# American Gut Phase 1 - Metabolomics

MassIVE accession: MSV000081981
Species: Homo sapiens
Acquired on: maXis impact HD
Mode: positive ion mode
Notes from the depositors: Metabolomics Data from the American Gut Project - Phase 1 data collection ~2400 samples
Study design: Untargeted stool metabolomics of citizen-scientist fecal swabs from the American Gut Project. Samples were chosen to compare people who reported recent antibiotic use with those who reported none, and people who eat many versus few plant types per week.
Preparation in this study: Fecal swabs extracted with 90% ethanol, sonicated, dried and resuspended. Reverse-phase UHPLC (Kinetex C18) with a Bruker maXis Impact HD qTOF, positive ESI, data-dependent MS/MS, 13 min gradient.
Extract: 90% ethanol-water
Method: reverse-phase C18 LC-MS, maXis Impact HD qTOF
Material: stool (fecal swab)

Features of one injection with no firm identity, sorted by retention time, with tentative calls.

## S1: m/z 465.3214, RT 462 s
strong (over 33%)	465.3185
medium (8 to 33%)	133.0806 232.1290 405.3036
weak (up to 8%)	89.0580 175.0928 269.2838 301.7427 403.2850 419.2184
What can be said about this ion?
Tentative composition C27H45O6+.

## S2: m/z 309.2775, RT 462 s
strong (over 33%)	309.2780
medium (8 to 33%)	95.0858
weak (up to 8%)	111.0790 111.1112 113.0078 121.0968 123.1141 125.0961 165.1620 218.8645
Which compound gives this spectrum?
Tentative composition C20H37O2+. A better scan would help confirm this.

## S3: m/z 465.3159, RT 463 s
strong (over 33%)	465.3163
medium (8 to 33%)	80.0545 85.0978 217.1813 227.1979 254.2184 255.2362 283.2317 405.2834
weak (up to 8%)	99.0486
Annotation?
Tentative composition C25H46NaO6+. A better scan would help confirm this.

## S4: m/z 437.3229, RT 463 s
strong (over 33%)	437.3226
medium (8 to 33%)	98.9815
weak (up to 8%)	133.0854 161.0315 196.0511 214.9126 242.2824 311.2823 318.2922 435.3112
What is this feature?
Tentative composition C24H46NaO5+. This ion alone may not settle the call.

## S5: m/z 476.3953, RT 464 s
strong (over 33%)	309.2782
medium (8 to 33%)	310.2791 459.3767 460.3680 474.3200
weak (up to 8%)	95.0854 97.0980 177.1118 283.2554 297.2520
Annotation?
Likely formula C26H50O6 ([M+NH4]+, ion C26H54NO6+). Much of the strong signal is not assigned to this ion.

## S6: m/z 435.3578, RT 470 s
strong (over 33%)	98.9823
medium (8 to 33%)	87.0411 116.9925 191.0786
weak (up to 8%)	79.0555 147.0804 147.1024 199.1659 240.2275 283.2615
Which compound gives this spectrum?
Tentative composition C24H52O4P+. Much of the strong signal is not assigned to this ion.

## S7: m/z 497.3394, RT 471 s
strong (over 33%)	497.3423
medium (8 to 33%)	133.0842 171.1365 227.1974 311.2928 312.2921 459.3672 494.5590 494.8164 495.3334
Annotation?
No formula scored well. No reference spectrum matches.

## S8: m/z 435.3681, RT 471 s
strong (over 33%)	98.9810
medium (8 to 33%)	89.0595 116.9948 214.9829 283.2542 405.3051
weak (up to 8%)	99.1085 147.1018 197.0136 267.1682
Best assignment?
Tentative composition C24H51O6+. May be an in-source fragment. Much of the strong signal is not assigned to this ion.

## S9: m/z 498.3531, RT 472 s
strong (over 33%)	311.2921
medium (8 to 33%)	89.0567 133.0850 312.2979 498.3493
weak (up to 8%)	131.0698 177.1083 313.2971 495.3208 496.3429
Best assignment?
Tentative composition C24H53NO7P+. A better scan would help confirm this. Estimated probability 0.68.
Candidates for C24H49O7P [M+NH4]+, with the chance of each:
  0.24 CCCCCCCCC=CCCCCCCCCOCCOCCOCCOP(=O)(O)O
  0.76 not listed
Assigned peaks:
  311.2921 = C20H39O2+
  498.3493 = precursor

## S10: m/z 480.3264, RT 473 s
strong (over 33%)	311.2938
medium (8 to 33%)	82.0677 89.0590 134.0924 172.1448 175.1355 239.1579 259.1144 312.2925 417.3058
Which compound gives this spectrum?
Small ions: 89.0590 C4H9O2+. No formula scored well. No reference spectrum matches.

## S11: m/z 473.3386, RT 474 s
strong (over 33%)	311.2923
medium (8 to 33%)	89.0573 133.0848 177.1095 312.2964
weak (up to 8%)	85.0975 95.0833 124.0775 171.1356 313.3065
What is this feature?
[M+Na]+ of C31H46O2; a weak lead is Phylloquinone, CC(=CCC1=C(C)C(=O)c2ccccc2C1=O)CCCC(C)CCCC(C)CCCC(C)C or something close to it. A better scan would help confirm this. Estimated probability 0.54.
Candidates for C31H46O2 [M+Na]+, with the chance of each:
  0.54 Phylloquinone, CC(=CCC1=C(C)C(=O)c2ccccc2C1=O)CCCC(C)CCCC(C)CCCC(C)C
  0.46 not listed
Assigned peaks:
  311.2923 = C20H39O2+

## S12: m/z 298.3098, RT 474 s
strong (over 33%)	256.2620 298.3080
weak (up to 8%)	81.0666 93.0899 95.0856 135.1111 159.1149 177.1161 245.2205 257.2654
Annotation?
Likely formula C19H39NO ([M+H]+, ion C19H40NO+). Estimated probability 0.87.
Assigned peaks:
  256.2620 = C16H34NO+
  298.3080 = precursor

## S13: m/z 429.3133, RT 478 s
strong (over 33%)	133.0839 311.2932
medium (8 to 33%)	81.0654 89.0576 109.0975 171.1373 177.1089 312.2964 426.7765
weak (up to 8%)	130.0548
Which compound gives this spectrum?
Tentative composition C26H41N2O3+. A better scan would help confirm this.

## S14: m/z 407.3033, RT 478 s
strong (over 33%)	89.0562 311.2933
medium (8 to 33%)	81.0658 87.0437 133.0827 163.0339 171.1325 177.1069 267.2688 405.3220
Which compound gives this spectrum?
Small ions: 87.0437 C4H7O2+. No formula scored well. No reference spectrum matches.

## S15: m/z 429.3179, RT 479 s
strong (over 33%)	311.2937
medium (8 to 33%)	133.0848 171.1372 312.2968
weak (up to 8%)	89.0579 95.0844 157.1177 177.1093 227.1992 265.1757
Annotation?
No formula scored well. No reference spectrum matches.

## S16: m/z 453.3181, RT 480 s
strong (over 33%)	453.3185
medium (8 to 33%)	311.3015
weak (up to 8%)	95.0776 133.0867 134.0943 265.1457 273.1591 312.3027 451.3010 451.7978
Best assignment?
Tentative composition C26H45O6+. A better scan would help confirm this.

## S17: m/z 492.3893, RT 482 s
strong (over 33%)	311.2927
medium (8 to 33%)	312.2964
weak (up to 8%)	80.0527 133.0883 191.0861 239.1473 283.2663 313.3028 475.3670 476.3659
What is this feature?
Tentative composition C26H54NO7+. This ion alone may not settle the call. Estimated probability 0.87.
Assigned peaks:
  239.1473 = C10H23O6+
  311.2927 = C20H39O2+

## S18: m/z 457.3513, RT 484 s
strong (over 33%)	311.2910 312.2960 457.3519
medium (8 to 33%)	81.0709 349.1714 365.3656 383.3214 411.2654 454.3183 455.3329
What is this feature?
Tentative composition C26H49O6+. A better scan would help confirm this. Much of the strong signal is not assigned to this ion.

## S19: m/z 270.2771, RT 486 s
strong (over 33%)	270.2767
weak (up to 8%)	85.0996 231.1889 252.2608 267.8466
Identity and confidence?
Tentative composition C17H36NO+. A better scan would help confirm this.

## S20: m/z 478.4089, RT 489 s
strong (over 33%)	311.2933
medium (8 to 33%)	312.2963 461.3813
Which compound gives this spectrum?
The ion is C26H56NO6+. Much of the strong signal is not assigned to this ion.

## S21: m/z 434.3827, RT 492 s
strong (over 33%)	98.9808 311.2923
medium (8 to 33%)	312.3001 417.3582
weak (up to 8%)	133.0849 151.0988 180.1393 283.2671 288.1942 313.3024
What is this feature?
The ion is C24H52NO5+. Much of the strong signal is not assigned to this ion.

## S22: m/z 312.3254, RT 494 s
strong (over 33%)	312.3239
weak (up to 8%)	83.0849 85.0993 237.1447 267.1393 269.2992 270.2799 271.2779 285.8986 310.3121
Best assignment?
Tentative composition C20H42NO+. A better scan would help confirm this.

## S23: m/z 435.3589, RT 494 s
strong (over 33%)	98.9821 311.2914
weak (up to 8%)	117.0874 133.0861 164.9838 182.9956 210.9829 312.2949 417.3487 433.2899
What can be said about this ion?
The ion is C24H52O4P+. A better scan would help confirm this. Much of the strong signal is not assigned to this ion.

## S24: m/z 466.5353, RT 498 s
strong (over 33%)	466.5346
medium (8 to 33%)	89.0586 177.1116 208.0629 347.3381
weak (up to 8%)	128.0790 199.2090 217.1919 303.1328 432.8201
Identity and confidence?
Tentative composition C32H68N+. A better scan would help confirm this.

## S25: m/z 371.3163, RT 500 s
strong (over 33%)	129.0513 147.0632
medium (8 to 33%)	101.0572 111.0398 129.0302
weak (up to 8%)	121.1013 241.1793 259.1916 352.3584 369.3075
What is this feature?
The ion is C22H43O4+. A better scan would help confirm this. Much of the strong signal is not assigned to this ion.

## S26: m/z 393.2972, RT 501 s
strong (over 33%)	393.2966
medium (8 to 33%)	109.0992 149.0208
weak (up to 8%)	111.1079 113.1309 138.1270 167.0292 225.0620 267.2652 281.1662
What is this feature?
Tentative composition C22H42NaO4+.

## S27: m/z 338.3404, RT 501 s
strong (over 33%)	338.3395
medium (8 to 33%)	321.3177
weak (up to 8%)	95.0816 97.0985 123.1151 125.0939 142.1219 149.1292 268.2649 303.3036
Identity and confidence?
Tentative composition C22H44NO+.

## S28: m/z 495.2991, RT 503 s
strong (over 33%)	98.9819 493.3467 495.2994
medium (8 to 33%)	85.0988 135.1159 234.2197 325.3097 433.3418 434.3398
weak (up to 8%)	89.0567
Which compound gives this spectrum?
The ion is C29H45NaO3P+. This ion alone may not settle the call.

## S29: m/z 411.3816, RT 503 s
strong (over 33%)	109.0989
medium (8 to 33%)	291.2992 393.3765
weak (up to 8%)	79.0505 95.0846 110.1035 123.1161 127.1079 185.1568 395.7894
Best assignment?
The ion is C26H51O3+. A better scan would help confirm this. Much of the strong signal is not assigned to this ion.

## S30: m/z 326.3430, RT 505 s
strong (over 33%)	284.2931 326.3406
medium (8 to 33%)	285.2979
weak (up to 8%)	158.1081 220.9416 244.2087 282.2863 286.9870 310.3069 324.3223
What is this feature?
The ion is C21H44NO+. A better scan would help confirm this.

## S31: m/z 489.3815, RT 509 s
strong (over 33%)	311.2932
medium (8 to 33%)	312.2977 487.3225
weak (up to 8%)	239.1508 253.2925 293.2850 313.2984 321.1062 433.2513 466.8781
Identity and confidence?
Tentative composition C27H53O7+. A better scan would help confirm this. Estimated probability 0.87.
Assigned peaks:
  311.2932 = C20H39O2+

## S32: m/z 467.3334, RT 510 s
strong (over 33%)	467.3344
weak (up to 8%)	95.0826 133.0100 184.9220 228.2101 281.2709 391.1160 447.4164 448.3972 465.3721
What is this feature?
Tentative composition C25H48NaO6+. This ion alone may not settle the call.

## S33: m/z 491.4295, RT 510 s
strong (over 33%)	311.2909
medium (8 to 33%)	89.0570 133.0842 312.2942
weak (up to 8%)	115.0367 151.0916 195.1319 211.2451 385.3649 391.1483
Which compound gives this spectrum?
The ion is C28H59O6+. A better scan would help confirm this. Much of the strong signal is not assigned to this ion.

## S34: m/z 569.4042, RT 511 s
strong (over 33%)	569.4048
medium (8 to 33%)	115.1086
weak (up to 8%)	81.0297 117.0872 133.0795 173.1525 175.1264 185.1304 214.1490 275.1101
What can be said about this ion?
Tentative composition C30H58NaO8+. A better scan would help confirm this.
